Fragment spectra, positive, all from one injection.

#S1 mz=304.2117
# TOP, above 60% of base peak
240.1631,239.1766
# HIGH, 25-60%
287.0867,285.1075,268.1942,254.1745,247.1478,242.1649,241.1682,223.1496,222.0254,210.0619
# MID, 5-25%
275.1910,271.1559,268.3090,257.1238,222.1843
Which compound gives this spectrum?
Best ion formula, uncertain: C15H30NO5+. A better scan would help confirm this. Much of the strong signal is not assigned to this ion. Eluted at 5.0 min.

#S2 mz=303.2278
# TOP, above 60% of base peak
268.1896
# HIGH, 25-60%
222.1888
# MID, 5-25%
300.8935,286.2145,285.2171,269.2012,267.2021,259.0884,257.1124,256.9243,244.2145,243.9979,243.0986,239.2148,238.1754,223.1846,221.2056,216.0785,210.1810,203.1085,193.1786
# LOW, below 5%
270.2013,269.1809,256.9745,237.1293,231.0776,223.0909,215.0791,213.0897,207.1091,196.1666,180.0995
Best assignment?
Best ion formula, uncertain: C15H31N2O4+. Confidence 0.63. Eluted at 4.5 min.
Assigned peaks: m/z 268.1896 C15H26NO3+ loss of H2O + NH3; m/z 285.2171 C15H29N2O3+ loss of H2O

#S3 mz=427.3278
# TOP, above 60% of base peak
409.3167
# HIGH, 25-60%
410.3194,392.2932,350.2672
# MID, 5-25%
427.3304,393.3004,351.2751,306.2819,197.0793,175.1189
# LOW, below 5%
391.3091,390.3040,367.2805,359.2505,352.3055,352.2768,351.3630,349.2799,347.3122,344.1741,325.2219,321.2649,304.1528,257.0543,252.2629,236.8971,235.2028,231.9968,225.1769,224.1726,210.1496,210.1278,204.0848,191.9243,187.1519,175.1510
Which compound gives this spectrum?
Best ion formula, uncertain: C22H43N4O4+. A better scan would help confirm this. Confidence 0.77. Eluted at 4.9 min.
Assigned peaks: m/z 175.1189 C6H15N4O2+; m/z 351.2751 C19H35N4O2+ loss of C3H8O2; m/z 409.3167 C22H41N4O3+ loss of H2O; m/z 427.3304 C22H43N4O4+ (precursor)

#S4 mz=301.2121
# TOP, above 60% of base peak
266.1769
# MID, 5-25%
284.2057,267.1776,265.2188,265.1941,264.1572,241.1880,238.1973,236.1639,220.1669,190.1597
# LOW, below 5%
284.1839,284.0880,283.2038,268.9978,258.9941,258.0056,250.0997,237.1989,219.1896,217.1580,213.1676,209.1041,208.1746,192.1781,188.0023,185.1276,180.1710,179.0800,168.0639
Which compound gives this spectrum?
Best ion formula, uncertain: C15H29N2O4+. This spectrum alone may not be enough to confirm it. Eluted at 4.3 min.

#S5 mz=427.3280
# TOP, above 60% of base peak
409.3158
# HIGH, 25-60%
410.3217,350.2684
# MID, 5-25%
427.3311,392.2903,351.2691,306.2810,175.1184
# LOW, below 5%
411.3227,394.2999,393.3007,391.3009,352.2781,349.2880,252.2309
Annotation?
Best ion formula, uncertain: C22H43N4O4+. A better scan would help confirm this. Confidence 0.77. Eluted at 4.9 min.
Assigned peaks: m/z 175.1184 C6H15N4O2+; m/z 350.2684 C21H36NO3+ loss of CH7N3O; m/z 392.2903 C22H38N3O3+ loss of H2O + NH3; m/z 409.3158 C22H41N4O3+ loss of H2O; m/z 427.3311 C22H43N4O4+ (precursor)

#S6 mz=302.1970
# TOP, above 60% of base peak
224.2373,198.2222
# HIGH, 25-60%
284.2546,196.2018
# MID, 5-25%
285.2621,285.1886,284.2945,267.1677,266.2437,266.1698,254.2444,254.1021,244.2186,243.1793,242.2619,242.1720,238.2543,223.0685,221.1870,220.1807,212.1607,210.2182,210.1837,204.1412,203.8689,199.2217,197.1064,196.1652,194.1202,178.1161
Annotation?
Composition C15H28NO5+; not identified further. A better scan would help confirm this. Much of the strong signal is not assigned to this ion. Eluted at 4.7 min.

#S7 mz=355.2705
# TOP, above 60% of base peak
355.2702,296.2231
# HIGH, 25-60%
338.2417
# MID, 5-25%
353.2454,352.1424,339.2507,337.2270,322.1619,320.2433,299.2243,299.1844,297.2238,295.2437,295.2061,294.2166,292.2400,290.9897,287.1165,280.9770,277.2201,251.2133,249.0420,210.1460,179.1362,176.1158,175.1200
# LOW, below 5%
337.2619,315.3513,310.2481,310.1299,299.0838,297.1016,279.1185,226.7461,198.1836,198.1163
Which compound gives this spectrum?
Ion C18H35N4O3+, likely [M+H]+ of C18H34N4O3; structure open. Confidence 0.78. Eluted at 4.8 min.
Assigned peaks: m/z 294.2166 C16H28N3O2+ loss of C2H7NO; m/z 296.2231 C17H30NO3+ loss of CH5N3; m/z 310.2481 C17H32N3O2+ loss of CH3NO; m/z 355.2702 C18H35N4O3+ (precursor)

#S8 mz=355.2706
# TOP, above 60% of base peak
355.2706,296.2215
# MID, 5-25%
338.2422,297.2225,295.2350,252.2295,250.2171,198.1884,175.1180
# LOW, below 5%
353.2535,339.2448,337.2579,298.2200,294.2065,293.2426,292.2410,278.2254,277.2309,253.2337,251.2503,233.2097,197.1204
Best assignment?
Ion C18H35N4O3+, likely [M+H]+ of C18H34N4O3; structure open. A better scan would help confirm this. Confidence 0.73. Eluted at 4.8 min.
Assigned peaks: m/z 175.1180 C6H15N4O2+; m/z 250.2171 C16H28NO+; m/z 294.2065 C17H28NO3+ loss of CH7N3; m/z 296.2215 C17H30NO3+ loss of CH5N3; m/z 338.2422 C18H32N3O3+ loss of NH3; m/z 355.2706 C18H35N4O3+ (precursor)

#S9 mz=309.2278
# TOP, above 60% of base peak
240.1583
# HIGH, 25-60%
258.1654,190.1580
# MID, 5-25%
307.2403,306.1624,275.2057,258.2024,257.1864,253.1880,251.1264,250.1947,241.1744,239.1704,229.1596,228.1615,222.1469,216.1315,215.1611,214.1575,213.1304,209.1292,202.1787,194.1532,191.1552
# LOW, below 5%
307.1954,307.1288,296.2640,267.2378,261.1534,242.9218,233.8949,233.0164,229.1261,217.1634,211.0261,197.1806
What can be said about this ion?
Candidate ion formulas, none certain: C16H29N4O2+, score 0.08. Eluted at 5.0 min.

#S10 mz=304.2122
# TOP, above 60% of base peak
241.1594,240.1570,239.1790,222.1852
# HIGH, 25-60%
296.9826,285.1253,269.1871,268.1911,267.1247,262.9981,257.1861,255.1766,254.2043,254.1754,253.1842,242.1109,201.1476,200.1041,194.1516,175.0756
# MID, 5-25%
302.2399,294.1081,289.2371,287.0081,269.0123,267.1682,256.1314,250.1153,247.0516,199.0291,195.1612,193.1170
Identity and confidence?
Best ion formula, uncertain: C15H30NO5+. A better scan would help confirm this. Much of the strong signal is not assigned to this ion. Eluted at 5.0 min.

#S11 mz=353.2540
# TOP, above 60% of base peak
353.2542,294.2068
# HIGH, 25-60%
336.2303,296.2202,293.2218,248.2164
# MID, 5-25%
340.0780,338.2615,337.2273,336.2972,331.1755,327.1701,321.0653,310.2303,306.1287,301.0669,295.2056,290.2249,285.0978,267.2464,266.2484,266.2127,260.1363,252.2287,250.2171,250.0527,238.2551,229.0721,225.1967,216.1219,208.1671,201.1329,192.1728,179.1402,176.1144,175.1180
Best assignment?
Best ion formula, uncertain: C18H33N4O3+. Confidence 0.54. Eluted at 4.9 min.
Assigned peaks: m/z 175.1180 C6H15N4O2+; m/z 208.1671 C11H20N4+•; m/z 225.1967 C13H25N2O+; m/z 250.2171 C16H28NO+; m/z 266.2484 C17H32NO+ loss of CHN3O2; m/z 293.2218 C17H29N2O2+ loss of CH4N2O; m/z 294.2068 C17H28NO3+ loss of CH5N3; m/z 296.2202 C15H28N4O2+•; m/z 353.2542 C18H33N4O3+ (precursor)

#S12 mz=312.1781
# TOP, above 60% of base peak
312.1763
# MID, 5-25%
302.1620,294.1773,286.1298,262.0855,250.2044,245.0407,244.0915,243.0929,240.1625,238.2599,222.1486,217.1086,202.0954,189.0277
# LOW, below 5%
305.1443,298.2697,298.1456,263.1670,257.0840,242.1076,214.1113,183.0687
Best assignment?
Composition C14H27NNaO5+; not identified further. This ion alone may not settle the call. Eluted at 4.6 min.

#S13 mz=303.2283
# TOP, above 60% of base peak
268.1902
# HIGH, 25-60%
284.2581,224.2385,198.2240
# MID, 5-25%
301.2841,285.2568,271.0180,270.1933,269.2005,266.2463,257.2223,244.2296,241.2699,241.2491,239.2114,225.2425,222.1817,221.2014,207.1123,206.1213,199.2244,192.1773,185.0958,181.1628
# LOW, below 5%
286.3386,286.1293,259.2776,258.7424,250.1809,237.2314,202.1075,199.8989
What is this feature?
Composition C15H31N2O4+; not identified further. A better scan would help confirm this. Eluted at 4.6 min.

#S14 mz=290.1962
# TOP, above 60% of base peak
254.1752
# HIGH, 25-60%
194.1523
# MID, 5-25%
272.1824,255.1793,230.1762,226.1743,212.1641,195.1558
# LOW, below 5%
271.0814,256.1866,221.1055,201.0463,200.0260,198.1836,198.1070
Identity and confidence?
Best ion formula, uncertain: C14H28NO5+. A better scan would help confirm this. Confidence 0.83. Eluted at 4.6 min.
Assigned peaks: m/z 212.1641 C12H22NO2+ loss of C2H6O3; m/z 254.1752 C14H24NO3+ loss of 2 H2O

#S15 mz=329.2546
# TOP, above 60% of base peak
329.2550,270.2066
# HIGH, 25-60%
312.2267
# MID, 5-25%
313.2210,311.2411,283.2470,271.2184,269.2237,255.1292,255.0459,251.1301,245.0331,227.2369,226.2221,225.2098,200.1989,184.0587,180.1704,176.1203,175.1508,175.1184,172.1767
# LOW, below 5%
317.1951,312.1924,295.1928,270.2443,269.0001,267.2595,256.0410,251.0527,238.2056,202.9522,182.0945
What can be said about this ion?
Ion C16H33N4O3+, likely [M+H]+ of C16H32N4O3; structure open. Confidence 0.83. Eluted at 4.5 min.
Assigned peaks: m/z 175.1184 C6H15N4O2+; m/z 270.2066 C15H28NO3+ loss of CH5N3; m/z 312.2267 C16H30N3O3+ loss of NH3; m/z 329.2550 C16H33N4O3+ (precursor)
Possible structures for C16H32N4O3 [M+H]+ (probability): N=C(N)NCCCCNC(=O)CCCCCCCCCC(=O)O (in silico): 0.05; CCCCCCCC(=O)NC(CCCN=C(N)N)C(=O)OCC: 0.05; C10:0 N-Acyl Arginine, CCCCCCCCCC(=O)NC(CCCNC(=N)N)C(=O)O (in silico): 0.03; none of these: 0.87

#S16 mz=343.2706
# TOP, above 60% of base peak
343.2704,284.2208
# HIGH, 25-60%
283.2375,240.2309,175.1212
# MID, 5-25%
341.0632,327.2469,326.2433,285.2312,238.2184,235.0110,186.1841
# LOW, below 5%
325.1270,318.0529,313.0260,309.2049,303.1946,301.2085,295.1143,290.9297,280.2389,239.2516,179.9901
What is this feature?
Candidate ion formulas, none certain: C17H35N4O3+, score 0.84. The first would be C17H34N4O3 as [M+H]+. Under C17H35N4O3+: fragment formulas: 326.2433 C17H32N3O3+, 284.2208 C16H30NO3+, 283.2375 C16H31N2O2+. Losses from the precursor: NH3 to 326.2433. Eluted at 4.8 min.

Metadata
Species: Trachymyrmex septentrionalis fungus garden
Acquired on: maXis
Study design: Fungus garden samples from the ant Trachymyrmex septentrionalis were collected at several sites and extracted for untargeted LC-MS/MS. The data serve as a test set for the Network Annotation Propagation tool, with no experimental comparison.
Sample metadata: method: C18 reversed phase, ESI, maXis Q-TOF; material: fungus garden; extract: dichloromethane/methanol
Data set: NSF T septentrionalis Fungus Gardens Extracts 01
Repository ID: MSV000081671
